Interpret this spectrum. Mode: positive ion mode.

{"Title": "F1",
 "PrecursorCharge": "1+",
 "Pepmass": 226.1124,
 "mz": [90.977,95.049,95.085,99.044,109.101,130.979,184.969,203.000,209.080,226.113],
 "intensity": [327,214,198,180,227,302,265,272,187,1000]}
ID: By mass alone: 109.101 C8H13+. Retention 0.7 min.

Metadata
Organism: Homo sapiens
MS platform: Q Exactive
Sample: time: day 1; method: C18 reverse phase, positive ESI, Q Exactive; extract: ethanol-water (9:1); material: oral cavity swab
MassIVE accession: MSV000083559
